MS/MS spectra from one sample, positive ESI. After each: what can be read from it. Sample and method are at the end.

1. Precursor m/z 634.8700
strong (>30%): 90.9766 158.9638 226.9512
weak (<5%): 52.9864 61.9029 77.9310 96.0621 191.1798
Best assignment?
Reads as inorganic or metal-containing ion. RT = 13.0 min

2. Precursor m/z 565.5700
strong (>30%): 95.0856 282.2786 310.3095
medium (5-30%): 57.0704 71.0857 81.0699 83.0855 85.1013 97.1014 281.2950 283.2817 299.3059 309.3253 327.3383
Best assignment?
[M+H]+ of C36H72N2O2; a weak lead is N-[2-(hexadecanoylamino)ethyl]octadecanamide, CCCCCCCCCCCCCCCCCC(=O)NCCNC(=O)CCCCCCCCCCCCCCC or something close to it. RT = 11.7 min.
Structure candidates for C36H72N2O2 [M+H]+, most likely first: N-[2-(hexadecanoylamino)ethyl]octadecanamide, CCCCCCCCCCCCCCCCCC(=O)NCCNC(=O)CCCCCCCCCCCCCCC, p=41%; none of these, p=59%
Assigned peaks: 57.0704 = C4H9+; 71.0857 = C5H11+; 81.0699 = C6H9+; 83.0855 = C6H11+; 85.1013 = C6H13+; 95.0856 = C7H11+; 97.1014 = C7H13+; 281.2950 = C18H37N2+; 282.2786 = C18H36NO+; 299.3059 = C18H39N2O+; 309.3253 = C20H41N2+; 310.3095 = C20H40NO+; 327.3383 = C20H43N2O+

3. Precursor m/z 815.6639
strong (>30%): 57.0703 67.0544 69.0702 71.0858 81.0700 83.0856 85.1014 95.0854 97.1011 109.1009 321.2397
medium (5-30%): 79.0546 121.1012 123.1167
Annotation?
By mass alone: 123.1167 C9H15+, 121.1012 C9H13+, 109.1009 C8H13+, 97.1011 C7H13+, 95.0854 C7H11+, 85.1014 C6H13+, 83.0856 C6H11+, 81.0700 C6H9+, 79.0546 C6H7+, 71.0858 C5H11+, 69.0702 C5H9+, 67.0544 C5H7+, 57.0703 C4H9+. RT = 11.8 min

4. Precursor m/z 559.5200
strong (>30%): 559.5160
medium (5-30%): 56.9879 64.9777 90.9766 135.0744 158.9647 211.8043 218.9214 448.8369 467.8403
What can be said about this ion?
Reads as inorganic or metal-containing ion. RT = 13.8 min

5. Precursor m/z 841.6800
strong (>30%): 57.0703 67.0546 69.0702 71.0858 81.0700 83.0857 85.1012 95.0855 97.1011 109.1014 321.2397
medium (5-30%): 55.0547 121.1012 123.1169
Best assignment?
By mass alone: 123.1169 C9H15+, 121.1012 C9H13+, 109.1014 C8H13+, 97.1011 C7H13+, 95.0855 C7H11+, 85.1012 C6H13+, 83.0857 C6H11+, 81.0700 C6H9+, 71.0858 C5H11+, 69.0702 C5H9+, 67.0546 C5H7+, 57.0703 C4H9+, 55.0547 C4H7+. RT = 12.1 min

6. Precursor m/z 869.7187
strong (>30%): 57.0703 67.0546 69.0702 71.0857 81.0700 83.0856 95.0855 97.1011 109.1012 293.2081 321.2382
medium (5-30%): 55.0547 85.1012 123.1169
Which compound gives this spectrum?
Ion C53H98NaO7+, likely [M+Na]+ of C53H98O7; structure open. RT = 13.4 min.
Assigned peaks: 55.0547 = C4H7+; 57.0703 = C4H9+; 67.0546 = C5H7+; 69.0702 = C5H9+; 71.0857 = C5H11+; 81.0700 = C6H9+; 83.0856 = C6H11+; 85.1012 = C6H13+; 95.0855 = C7H11+; 97.1011 = C7H13+; 109.1012 = C8H13+; 123.1169 = C9H15+; 293.2081 = C16H30NaO3+; 321.2382 = C18H34NaO3+

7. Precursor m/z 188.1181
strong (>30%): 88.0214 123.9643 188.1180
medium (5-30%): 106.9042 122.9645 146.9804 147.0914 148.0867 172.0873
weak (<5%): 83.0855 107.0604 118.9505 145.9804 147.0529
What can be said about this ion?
Best ion formula, uncertain: C11H14N3+. The call may need more than this one scan. RT = 13.4 min

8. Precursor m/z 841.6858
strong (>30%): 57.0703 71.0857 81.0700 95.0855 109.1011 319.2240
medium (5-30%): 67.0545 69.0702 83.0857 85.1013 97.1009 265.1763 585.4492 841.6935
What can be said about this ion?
Best ion formula, uncertain: C51H94NaO7+. RT = 12.9 min.
Assigned peaks: 57.0703 = C4H9+; 67.0545 = C5H7+; 69.0702 = C5H9+; 71.0857 = C5H11+; 81.0700 = C6H9+; 83.0857 = C6H11+; 85.1013 = C6H13+; 95.0855 = C7H11+; 97.1009 = C7H13+; 109.1011 = C8H13+; 265.1763 = C14H26NaO3+; 319.2240 = C18H32NaO3+; 585.4492 = C35H62NaO5+; 841.6935 = precursor

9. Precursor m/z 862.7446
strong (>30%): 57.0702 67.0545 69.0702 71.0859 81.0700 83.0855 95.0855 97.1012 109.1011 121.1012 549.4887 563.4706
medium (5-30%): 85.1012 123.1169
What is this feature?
Best ion formula, uncertain: C53H100NO7+. RT = 12.9 min.
Assigned peaks: 57.0702 = C4H9+; 67.0545 = C5H7+; 69.0702 = C5H9+; 71.0859 = C5H11+; 81.0700 = C6H9+; 83.0855 = C6H11+; 85.1012 = C6H13+; 95.0855 = C7H11+; 97.1012 = C7H13+; 109.1011 = C8H13+; 121.1012 = C9H13+; 123.1169 = C9H15+; 549.4887 = C35H65O4+

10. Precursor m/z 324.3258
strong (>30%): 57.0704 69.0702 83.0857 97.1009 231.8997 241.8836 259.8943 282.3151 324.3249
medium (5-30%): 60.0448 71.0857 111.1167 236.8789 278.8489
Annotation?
The ion is C21H42NO+. A better scan would help confirm this. RT = 13.9 min.
Assigned peaks: 57.0704 = C4H9+; 60.0448 = C2H6NO+; 69.0702 = C5H9+; 71.0857 = C5H11+; 83.0857 = C6H11+; 97.1009 = C7H13+; 111.1167 = C8H15+; 282.3151 = C19H40N+ (loss of C2H2O); 324.3249 = precursor

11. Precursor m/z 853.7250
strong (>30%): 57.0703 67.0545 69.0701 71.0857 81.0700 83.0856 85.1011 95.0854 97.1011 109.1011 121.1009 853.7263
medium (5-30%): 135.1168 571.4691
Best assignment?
Ion C53H98NaO6+, likely [M+Na]+ of C53H98O6; structure open. Class: Glycerolipids. RT = 12.7 min.
Assigned peaks: 57.0703 = C4H9+; 67.0545 = C5H7+; 69.0701 = C5H9+; 71.0857 = C5H11+; 81.0700 = C6H9+; 83.0856 = C6H11+; 85.1011 = C6H13+; 95.0854 = C7H11+; 97.1011 = C7H13+; 109.1011 = C8H13+; 121.1009 = C9H13+; 135.1168 = C10H15+; 853.7263 = precursor

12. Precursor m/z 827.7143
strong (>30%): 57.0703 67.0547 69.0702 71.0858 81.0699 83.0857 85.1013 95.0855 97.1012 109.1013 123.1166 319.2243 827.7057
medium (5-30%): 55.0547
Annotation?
Ion C51H96NaO6+, likely [M+Na]+ of C51H96O6; structure open. Class: Glycerolipids. RT = 11.7 min.
Assigned peaks: 55.0547 = C4H7+; 57.0703 = C4H9+; 67.0547 = C5H7+; 69.0702 = C5H9+; 71.0858 = C5H11+; 81.0699 = C6H9+; 83.0857 = C6H11+; 85.1013 = C6H13+; 95.0855 = C7H11+; 97.1012 = C7H13+; 109.1013 = C8H13+; 123.1166 = C9H15+; 319.2243 = C18H32NaO3+; 827.7057 = precursor

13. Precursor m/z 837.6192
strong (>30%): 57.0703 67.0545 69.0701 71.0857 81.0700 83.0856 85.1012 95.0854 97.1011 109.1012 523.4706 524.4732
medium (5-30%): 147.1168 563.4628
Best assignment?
By mass alone: 147.1168 C11H15+, 109.1012 C8H13+, 97.1011 C7H13+, 95.0854 C7H11+, 85.1012 C6H13+, 83.0856 C6H11+, 81.0700 C6H9+, 71.0857 C5H11+, 69.0701 C5H9+, 67.0545 C5H7+, 57.0703 C4H9+. RT = 13.1 min

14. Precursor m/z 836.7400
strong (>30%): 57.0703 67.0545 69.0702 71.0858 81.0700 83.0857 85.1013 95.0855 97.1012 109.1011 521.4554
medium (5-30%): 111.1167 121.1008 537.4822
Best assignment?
Best ion formula, uncertain: C51H98NO7+. RT = 12.1 min.
Assigned peaks: 57.0703 = C4H9+; 67.0545 = C5H7+; 69.0702 = C5H9+; 71.0858 = C5H11+; 81.0700 = C6H9+; 83.0857 = C6H11+; 85.1013 = C6H13+; 95.0855 = C7H11+; 97.1012 = C7H13+; 109.1011 = C8H13+; 111.1167 = C8H15+; 121.1008 = C9H13+; 521.4554 = C33H61O4+

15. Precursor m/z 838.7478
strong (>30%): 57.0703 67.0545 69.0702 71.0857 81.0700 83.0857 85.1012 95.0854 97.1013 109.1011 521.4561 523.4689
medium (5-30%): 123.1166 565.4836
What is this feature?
Ion C51H100NO7+, likely [M+NH4]+ of C51H96O7; structure open. RT = 12.6 min.
Assigned peaks: 57.0703 = C4H9+; 67.0545 = C5H7+; 69.0702 = C5H9+; 71.0857 = C5H11+; 81.0700 = C6H9+; 83.0857 = C6H11+; 85.1012 = C6H13+; 95.0854 = C7H11+; 97.1013 = C7H13+; 109.1011 = C8H13+; 123.1166 = C9H15+; 521.4561 = C33H61O4+; 523.4689 = C33H63O4+; 565.4836 = C35H65O5+

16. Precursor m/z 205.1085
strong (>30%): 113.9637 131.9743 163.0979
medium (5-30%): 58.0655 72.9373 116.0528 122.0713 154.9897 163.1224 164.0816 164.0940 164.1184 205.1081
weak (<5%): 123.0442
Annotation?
Losses from the precursor: C2H2O to 163.0979. By mass alone: 58.0655 C3H8N+. RT = 11.9 min

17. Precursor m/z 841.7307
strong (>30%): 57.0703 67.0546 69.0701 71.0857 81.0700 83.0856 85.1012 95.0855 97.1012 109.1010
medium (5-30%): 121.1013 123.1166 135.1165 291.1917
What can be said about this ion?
Best ion formula, uncertain: C52H98NaO6+. RT = 13.7 min.
Assigned peaks: 57.0703 = C4H9+; 67.0546 = C5H7+; 69.0701 = C5H9+; 71.0857 = C5H11+; 81.0700 = C6H9+; 83.0856 = C6H11+; 85.1012 = C6H13+; 95.0855 = C7H11+; 97.1012 = C7H13+; 109.1010 = C8H13+; 121.1013 = C9H13+; 123.1166 = C9H15+; 135.1165 = C10H15+; 291.1917 = C16H28NaO3+

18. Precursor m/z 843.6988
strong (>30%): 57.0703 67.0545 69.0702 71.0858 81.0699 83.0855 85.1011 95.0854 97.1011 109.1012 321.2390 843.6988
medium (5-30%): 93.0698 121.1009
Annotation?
Best ion formula, uncertain: C51H96NaO7+. RT = 12.6 min.
Assigned peaks: 57.0703 = C4H9+; 67.0545 = C5H7+; 69.0702 = C5H9+; 71.0858 = C5H11+; 81.0699 = C6H9+; 83.0855 = C6H11+; 85.1011 = C6H13+; 93.0698 = C7H9+; 95.0854 = C7H11+; 97.1011 = C7H13+; 109.1012 = C8H13+; 121.1009 = C9H13+; 321.2390 = C18H34NaO3+; 843.6988 = precursor

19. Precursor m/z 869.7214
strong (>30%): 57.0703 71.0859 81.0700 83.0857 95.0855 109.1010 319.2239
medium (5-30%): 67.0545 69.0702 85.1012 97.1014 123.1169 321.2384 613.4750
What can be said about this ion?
Best ion formula, uncertain: C53H98NaO7+. RT = 12.2 min.
Assigned peaks: 57.0703 = C4H9+; 67.0545 = C5H7+; 69.0702 = C5H9+; 71.0859 = C5H11+; 81.0700 = C6H9+; 83.0857 = C6H11+; 85.1012 = C6H13+; 95.0855 = C7H11+; 97.1014 = C7H13+; 109.1010 = C8H13+; 123.1169 = C9H15+; 319.2239 = C18H32NaO3+; 321.2384 = C18H34NaO3+

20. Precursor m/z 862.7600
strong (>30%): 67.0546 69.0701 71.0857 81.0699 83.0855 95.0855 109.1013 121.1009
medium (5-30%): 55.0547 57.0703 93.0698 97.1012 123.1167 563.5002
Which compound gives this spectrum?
By mass alone: 123.1167 C9H15+, 121.1009 C9H13+, 109.1013 C8H13+, 97.1012 C7H13+, 95.0855 C7H11+, 93.0698 C7H9+, 83.0855 C6H11+, 81.0699 C6H9+, 71.0857 C5H11+, 69.0701 C5H9+, 67.0546 C5H7+, 57.0703 C4H9+, 55.0547 C4H7+. RT = 12.4 min

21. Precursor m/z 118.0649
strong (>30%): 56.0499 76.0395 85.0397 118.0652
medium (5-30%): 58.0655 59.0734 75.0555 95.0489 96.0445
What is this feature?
Best ion formula, uncertain: C8H8N+. RT = 12.7 min

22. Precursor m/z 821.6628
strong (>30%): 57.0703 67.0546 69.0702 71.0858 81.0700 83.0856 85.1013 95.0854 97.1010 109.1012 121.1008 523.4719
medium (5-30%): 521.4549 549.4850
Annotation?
Best ion formula, uncertain: C51H90NaO6+. RT = 13.7 min.
Assigned peaks: 57.0703 = C4H9+; 67.0546 = C5H7+; 69.0702 = C5H9+; 71.0858 = C5H11+; 81.0700 = C6H9+; 83.0856 = C6H11+; 85.1013 = C6H13+; 95.0854 = C7H11+; 97.1010 = C7H13+; 109.1012 = C8H13+; 121.1008 = C9H13+

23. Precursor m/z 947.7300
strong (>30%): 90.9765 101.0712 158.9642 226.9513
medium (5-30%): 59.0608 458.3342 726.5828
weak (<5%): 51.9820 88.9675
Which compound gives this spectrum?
By mass alone: 101.0712 C4H9N2O+, 59.0608 C2H7N2+. RT = 13.0 min

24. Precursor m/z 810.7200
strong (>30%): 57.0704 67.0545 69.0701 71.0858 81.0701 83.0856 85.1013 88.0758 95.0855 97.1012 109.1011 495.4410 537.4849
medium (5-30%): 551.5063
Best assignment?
Best ion formula, uncertain: C49H96NO7+. Class: Glycerolipids. RT = 11.9 min.
Assigned peaks: 57.0704 = C4H9+; 67.0545 = C5H7+; 69.0701 = C5H9+; 71.0858 = C5H11+; 81.0701 = C6H9+; 83.0856 = C6H11+; 85.1013 = C6H13+; 95.0855 = C7H11+; 97.1012 = C7H13+; 109.1011 = C8H13+; 495.4410 = C31H59O4+; 537.4849 = C34H65O4+; 551.5063 = C35H67O4+

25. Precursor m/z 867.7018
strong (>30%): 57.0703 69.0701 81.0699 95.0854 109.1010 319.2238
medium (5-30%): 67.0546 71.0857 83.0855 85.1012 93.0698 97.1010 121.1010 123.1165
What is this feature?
Ion C53H96NaO7+, likely [M+Na]+ of C53H96O7; structure open. A better scan would help confirm this. RT = 12.9 min.
Assigned peaks: 57.0703 = C4H9+; 67.0546 = C5H7+; 69.0701 = C5H9+; 71.0857 = C5H11+; 81.0699 = C6H9+; 83.0855 = C6H11+; 85.1012 = C6H13+; 93.0698 = C7H9+; 95.0854 = C7H11+; 97.1010 = C7H13+; 109.1010 = C8H13+; 121.1010 = C9H13+; 123.1165 = C9H15+; 319.2238 = C18H32NaO3+

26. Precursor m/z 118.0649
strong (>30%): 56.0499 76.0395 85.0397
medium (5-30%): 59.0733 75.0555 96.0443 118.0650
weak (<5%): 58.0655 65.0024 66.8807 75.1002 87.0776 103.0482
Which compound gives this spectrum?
Best ion formula, uncertain: C8H8N+. RT = 13.6 min

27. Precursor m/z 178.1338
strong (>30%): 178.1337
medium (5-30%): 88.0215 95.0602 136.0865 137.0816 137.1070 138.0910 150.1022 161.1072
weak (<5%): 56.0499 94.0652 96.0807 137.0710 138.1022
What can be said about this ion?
Best ion formula, uncertain: C10H16N3+. RT = 13.5 min.
Assigned peaks: 56.0499 = C3H6N+ (loss of C7H10N2); 94.0652 = C6H8N+ (loss of C4H8N2); 95.0602 = C5H7N2+ (loss of C5H9N); 96.0807 = C6H10N+ (loss of C4H6N2); 136.0865 = C7H10N3+ (loss of C3H6); 137.1070 = C8H13N2+ (loss of C2H3N); 138.1022 = C7H12N3+ (loss of C3H4); 150.1022 = C8H12N3+ (loss of C2H4); 161.1072 = C10H13N2+ (loss of NH3); 178.1337 = precursor

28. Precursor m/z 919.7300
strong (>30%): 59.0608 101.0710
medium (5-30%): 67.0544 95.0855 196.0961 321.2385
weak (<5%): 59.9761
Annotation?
By mass alone: 101.0710 C4H9N2O+, 95.0855 C7H11+, 67.0544 C5H7+, 59.0608 C2H7N2+. RT = 13.0 min

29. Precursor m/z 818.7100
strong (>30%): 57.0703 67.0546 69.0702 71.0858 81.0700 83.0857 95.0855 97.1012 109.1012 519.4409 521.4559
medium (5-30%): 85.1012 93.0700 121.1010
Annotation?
By mass alone: 121.1010 C9H13+, 109.1012 C8H13+, 97.1012 C7H13+, 95.0855 C7H11+, 93.0700 C7H9+, 85.1012 C6H13+, 83.0857 C6H11+, 81.0700 C6H9+, 71.0858 C5H11+, 69.0702 C5H9+, 67.0546 C5H7+, 57.0703 C4H9+. RT = 12.4 min

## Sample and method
Mass spectrometer: Q Exactive
Method: C18 RP-UHPLC positive, Q Exactive
Run type: blank
Title: cheese cultures - Jan 2018
Tags: cheese, bacteria, fungi, untargeted
